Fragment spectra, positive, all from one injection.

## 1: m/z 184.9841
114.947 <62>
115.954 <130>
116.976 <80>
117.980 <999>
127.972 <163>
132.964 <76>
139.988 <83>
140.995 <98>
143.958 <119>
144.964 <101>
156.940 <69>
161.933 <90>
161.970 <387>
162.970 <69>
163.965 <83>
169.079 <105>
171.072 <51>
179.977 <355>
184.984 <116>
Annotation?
Reads as inorganic or metal-containing ion. Retention time: 13.7 min.

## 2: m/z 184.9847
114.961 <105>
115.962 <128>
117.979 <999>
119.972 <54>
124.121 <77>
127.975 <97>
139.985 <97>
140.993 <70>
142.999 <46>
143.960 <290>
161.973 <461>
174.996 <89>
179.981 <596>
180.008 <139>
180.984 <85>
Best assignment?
Reads as inorganic or metal-containing ion. Retention time: 13.7 min.

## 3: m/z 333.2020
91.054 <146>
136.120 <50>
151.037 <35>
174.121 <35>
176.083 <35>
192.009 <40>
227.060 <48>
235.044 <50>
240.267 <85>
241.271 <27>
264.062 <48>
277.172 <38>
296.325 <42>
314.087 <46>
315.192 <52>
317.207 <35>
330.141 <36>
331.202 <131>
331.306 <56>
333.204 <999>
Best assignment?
Losses from the precursor: H2O to 315.192. Small ions: 91.054 C7H7+. Often a marker: 91.054 (benzyl or tropylium); isomers are possible. Retention time: 13.7 min.

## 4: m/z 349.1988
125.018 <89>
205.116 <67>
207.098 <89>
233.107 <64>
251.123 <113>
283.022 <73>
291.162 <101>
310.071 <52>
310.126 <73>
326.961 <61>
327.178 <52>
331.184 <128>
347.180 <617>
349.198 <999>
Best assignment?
Formula candidates: C15H29N2O7+ 0.13. Retention time: 13.8 min.

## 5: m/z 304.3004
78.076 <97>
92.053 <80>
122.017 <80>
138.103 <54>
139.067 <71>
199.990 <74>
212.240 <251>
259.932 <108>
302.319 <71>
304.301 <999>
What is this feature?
Ion formula probably C21H38N+. Retention time: 13.8 min.

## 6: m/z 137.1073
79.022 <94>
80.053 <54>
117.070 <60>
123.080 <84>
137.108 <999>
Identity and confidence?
Ion formula probably C8H13N2+. Retention time: 13.9 min.

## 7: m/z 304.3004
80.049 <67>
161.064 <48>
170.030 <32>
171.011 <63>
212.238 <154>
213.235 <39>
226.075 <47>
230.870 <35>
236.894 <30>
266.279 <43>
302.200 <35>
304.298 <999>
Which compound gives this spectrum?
Composition C21H38N+; not identified further. Retention time: 13.9 min.

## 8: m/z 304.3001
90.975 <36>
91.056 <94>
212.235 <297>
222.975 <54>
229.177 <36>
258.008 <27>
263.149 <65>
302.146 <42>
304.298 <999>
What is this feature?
Composition C21H38N+; not identified further. This scan alone may not settle the call. Retention time: 13.9 min.

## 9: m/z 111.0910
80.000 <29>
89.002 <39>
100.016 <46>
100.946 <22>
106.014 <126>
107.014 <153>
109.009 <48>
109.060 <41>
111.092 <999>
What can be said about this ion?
Ion formula probably C6H11N2+. This scan alone may not settle the call. Retention time: 13.9 min.

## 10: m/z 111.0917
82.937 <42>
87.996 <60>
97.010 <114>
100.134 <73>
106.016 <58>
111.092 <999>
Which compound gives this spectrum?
Ion formula probably C6H11N2+. Retention time: 13.9 min.

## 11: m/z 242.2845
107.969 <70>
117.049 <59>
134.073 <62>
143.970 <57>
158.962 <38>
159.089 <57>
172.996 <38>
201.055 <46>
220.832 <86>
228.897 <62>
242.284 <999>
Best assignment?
Ion formula probably C16H36N+. Retention time: 13.9 min.

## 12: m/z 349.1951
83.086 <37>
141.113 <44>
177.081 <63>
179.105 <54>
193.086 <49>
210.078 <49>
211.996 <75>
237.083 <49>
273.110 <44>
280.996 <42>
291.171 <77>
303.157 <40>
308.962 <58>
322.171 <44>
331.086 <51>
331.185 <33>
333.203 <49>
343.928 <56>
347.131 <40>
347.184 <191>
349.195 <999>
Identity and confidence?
Losses from the precursor: H2O to 331.185. Small ions: 83.086 C6H11+. Retention time: 14.0 min.

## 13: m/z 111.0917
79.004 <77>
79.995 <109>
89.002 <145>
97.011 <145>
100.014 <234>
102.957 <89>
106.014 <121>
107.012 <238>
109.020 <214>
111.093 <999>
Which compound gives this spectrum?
Ion formula probably C6H11N2+. Retention time: 14.0 min.

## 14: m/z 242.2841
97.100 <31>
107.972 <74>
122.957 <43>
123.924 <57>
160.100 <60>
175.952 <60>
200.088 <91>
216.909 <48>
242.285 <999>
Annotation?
Ion formula probably C16H36N+. Retention time: 14.0 min.

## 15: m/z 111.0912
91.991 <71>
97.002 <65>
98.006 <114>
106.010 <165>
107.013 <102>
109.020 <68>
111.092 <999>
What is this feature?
Ion formula probably C6H11N2+. Retention time: 14.0 min.

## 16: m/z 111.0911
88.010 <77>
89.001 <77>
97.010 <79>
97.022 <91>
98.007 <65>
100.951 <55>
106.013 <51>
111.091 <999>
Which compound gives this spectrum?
Ion formula probably C6H11N2+. Retention time: 14.0 min.

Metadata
MS platform: maXis
Run type: blank
Title: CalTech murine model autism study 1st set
